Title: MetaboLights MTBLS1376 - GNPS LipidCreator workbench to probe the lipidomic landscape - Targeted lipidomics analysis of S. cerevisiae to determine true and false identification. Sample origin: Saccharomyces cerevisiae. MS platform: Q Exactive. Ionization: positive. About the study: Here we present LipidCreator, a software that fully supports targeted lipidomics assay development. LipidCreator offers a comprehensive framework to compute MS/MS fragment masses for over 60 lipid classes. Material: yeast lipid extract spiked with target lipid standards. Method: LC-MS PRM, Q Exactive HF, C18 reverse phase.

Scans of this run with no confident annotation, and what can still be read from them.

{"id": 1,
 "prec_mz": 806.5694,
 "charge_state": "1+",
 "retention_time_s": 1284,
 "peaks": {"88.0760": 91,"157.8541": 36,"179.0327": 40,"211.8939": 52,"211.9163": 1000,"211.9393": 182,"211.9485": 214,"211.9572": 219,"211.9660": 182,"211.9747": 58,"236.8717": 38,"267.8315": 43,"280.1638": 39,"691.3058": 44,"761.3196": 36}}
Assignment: Tentative composition C46H81NO8P+. Much of the strong signal is not assigned to this ion.

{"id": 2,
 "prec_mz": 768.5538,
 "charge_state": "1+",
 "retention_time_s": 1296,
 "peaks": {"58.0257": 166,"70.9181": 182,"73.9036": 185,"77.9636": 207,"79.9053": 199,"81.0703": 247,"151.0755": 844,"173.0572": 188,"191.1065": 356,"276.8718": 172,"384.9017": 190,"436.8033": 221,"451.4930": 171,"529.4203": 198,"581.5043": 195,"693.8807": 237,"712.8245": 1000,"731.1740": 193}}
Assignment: Tentative composition C43H79NO8P+.

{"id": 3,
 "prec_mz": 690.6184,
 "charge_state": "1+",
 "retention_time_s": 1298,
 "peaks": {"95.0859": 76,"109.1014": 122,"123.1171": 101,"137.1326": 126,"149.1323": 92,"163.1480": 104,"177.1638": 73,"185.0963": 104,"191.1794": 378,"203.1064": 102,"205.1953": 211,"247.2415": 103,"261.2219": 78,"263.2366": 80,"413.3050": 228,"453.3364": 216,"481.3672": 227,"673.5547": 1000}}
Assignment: Tentative composition C47H80NO2+. A better scan would help confirm this.

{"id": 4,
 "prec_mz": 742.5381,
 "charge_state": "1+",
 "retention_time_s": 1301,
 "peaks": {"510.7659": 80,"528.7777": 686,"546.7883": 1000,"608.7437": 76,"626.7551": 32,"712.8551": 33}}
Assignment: Tentative composition C41H77NO8P+. The call may need more than this one scan. Much of the strong signal is not assigned to this ion.

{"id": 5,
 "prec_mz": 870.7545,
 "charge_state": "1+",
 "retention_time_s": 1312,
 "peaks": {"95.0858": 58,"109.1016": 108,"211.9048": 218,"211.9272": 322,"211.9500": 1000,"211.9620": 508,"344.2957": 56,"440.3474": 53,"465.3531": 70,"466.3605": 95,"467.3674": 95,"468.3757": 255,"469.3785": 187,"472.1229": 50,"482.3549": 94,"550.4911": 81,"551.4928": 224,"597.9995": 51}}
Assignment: Tentative composition C55H100NO6+. Much of the strong signal is not assigned to this ion.

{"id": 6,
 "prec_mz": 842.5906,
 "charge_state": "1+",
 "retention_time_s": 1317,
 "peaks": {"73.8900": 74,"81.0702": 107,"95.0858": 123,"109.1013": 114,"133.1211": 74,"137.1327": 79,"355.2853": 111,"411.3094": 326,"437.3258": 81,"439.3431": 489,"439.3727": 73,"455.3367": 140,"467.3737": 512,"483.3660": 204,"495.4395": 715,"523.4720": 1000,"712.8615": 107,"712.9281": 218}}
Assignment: Tentative composition C46H85NO10P+. Likely class: Glycerophospholipids.
Assigned peaks: m/z 523.4720 C33H63O4+; m/z 467.3737 C28H51O5+; m/z 455.3367 C26H47O6+; m/z 439.3431 C26H47O5+; m/z 437.3258 C26H45O5+; m/z 355.2853 C21H39O4+; m/z 137.1327 C10H17+; m/z 109.1013 C8H13+; m/z 95.0858 C7H11+; m/z 81.0702 C6H9+

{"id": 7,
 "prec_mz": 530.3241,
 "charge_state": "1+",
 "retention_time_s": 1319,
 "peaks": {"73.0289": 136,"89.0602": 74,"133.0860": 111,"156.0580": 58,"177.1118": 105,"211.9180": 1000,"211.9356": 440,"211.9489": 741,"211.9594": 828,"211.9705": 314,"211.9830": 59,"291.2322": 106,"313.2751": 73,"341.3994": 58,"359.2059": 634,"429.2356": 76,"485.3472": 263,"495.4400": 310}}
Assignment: Fragments with one fitting formula: 133.0860 C6H13O3+, 89.0602 C4H9O2+, 73.0289 C3H5O2+.

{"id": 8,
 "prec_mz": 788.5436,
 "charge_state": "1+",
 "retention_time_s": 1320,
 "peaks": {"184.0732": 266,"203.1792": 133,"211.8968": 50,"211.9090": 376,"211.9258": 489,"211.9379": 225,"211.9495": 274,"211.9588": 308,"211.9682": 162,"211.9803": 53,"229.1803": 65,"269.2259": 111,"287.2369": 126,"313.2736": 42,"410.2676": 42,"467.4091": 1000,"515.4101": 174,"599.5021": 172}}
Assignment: Tentatively the lipid PS 36:2 (C42H78NO10P, [M+H]+).
Assigned peaks: m/z 515.4101 C33H55O4+; m/z 467.4091 C29H55O4+; m/z 410.2676 C19H41NO6P+; m/z 313.2736 C19H37O3+; m/z 287.2369 C20H31O+; m/z 269.2259 C20H29+; m/z 229.1803 C13H25O3+; m/z 203.1792 C15H23+; m/z 184.0732 C5H15NO4P+

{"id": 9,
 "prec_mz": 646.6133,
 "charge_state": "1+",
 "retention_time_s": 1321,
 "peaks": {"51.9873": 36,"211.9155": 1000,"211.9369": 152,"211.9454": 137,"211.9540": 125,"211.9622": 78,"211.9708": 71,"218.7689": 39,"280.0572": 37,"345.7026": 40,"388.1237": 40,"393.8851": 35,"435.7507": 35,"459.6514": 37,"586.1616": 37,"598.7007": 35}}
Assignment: Reads as inorganic or metal-containing ion.

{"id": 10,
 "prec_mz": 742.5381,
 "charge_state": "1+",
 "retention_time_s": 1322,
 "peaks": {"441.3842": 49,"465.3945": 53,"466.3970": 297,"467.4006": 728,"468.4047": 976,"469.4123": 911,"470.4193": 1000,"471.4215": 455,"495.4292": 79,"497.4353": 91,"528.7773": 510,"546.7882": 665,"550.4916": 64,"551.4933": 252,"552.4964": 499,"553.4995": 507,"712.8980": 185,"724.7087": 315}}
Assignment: Tentative composition C41H77NO8P+.

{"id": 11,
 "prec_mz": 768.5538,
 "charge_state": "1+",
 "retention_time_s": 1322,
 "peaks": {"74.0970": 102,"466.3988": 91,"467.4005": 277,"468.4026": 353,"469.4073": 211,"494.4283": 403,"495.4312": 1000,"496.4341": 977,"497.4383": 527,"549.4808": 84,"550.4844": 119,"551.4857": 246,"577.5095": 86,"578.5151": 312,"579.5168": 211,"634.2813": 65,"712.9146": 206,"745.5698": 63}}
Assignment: Tentative composition C43H79NO8P+.

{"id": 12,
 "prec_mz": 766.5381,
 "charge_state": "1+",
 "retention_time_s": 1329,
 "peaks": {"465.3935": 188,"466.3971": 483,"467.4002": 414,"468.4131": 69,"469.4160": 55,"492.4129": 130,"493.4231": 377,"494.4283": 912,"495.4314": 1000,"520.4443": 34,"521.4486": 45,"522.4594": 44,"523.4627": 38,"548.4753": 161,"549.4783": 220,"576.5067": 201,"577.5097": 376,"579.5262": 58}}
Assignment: Tentative composition C43H77NO8P+.

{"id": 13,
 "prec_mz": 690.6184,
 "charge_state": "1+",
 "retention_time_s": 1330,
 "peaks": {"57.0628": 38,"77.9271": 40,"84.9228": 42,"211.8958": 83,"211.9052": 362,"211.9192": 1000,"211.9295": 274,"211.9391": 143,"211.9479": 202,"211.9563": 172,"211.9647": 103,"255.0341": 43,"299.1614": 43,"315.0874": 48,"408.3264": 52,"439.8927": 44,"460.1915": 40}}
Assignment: Reads as inorganic or metal-containing ion.

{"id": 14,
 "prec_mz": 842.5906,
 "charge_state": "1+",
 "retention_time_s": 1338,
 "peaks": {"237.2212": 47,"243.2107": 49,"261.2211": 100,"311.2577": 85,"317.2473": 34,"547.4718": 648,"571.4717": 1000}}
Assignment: Tentative composition C46H85NO10P+.
Assigned peaks: m/z 571.4717 C37H63O4+; m/z 547.4718 C35H63O4+; m/z 311.2577 C19H35O3+; m/z 261.2211 C18H29O+; m/z 243.2107 C18H27+; m/z 237.2212 C16H29O+

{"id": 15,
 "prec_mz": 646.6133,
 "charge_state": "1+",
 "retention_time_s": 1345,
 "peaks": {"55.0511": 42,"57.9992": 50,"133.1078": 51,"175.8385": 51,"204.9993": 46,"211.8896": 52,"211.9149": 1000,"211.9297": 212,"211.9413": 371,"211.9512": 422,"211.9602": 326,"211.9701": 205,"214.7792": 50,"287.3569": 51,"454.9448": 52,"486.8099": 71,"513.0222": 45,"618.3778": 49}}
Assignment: Reads as inorganic or metal-containing ion.

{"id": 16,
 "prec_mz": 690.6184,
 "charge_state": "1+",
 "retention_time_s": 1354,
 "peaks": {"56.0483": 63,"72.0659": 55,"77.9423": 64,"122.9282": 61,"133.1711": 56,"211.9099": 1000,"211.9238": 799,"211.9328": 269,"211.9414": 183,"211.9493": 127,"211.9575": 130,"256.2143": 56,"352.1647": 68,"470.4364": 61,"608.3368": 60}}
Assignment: Reads as inorganic or metal-containing ion.

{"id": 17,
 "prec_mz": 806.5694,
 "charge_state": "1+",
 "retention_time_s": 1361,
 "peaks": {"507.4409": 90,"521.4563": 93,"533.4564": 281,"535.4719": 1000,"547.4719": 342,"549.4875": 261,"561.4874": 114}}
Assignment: Tentative composition C46H81NO8P+. A better scan would help confirm this.
Assigned peaks: m/z 561.4874 C36H65O4+; m/z 549.4875 C35H65O4+; m/z 547.4719 C35H63O4+; m/z 535.4719 C34H63O4+; m/z 533.4564 C34H61O4+; m/z 521.4563 C33H61O4+; m/z 507.4409 C32H59O4+

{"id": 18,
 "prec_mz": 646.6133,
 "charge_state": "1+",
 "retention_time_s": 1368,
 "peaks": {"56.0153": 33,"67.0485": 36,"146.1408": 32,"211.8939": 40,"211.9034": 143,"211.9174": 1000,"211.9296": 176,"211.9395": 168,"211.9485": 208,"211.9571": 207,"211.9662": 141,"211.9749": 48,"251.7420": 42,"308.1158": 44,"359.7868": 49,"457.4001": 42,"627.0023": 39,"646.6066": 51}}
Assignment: Reads as inorganic or metal-containing ion. A better scan would help confirm this.

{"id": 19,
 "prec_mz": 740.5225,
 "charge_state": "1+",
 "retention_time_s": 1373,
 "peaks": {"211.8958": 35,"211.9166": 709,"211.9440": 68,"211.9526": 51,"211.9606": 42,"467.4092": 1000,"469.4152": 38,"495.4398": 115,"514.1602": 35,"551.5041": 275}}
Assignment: Tentative composition C41H75NO8P+.
Assigned peaks: m/z 551.5041 C35H67O4+; m/z 495.4398 C31H59O4+; m/z 467.4092 C29H55O4+

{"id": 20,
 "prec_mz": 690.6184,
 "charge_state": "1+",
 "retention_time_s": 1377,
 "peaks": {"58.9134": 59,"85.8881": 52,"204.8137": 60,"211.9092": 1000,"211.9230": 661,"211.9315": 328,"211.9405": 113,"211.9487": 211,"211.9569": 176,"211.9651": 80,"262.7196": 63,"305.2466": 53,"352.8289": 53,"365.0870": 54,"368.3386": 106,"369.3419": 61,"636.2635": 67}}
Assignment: Reads as inorganic or metal-containing ion.

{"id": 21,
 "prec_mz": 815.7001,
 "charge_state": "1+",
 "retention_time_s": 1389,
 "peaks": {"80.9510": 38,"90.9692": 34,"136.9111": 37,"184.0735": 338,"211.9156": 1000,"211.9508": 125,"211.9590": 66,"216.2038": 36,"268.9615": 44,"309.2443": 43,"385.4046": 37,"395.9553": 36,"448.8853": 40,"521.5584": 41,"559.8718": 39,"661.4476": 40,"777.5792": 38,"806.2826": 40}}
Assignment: Ion formula C47H96N2O6P+; adduct and structure open. Much of the strong signal is not assigned to this ion.

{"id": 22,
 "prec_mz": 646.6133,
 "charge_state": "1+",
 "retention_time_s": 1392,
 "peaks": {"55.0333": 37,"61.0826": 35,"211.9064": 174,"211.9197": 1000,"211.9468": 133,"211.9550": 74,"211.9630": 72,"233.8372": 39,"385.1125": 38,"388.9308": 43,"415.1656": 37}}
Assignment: Reads as inorganic or metal-containing ion.

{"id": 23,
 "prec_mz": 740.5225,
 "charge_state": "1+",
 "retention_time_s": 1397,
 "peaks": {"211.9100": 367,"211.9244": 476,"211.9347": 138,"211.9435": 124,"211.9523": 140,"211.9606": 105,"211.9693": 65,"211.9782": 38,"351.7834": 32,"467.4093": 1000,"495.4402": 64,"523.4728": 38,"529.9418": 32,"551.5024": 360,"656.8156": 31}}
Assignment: Tentative composition C41H75NO8P+.
Assigned peaks: m/z 551.5024 C35H67O4+; m/z 495.4402 C31H59O4+; m/z 467.4093 C29H55O4+

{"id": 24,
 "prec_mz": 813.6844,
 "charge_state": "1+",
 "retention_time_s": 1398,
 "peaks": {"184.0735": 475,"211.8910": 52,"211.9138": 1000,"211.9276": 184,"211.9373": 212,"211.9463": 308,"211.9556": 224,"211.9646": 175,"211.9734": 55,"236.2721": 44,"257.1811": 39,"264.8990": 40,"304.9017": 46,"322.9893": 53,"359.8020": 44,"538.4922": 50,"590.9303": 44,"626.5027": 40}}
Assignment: Tentative composition C47H94N2O6P+. Much of the strong signal is not assigned to this ion.

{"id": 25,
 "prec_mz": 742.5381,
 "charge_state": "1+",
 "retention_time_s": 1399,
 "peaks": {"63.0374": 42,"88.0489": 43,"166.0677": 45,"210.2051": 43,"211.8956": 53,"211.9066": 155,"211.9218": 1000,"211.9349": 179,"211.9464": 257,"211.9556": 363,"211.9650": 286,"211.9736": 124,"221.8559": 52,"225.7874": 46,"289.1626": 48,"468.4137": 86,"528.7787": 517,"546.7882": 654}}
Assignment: Tentative composition C41H77NO8P+. A better scan would help confirm this. Much of the strong signal is not assigned to this ion.
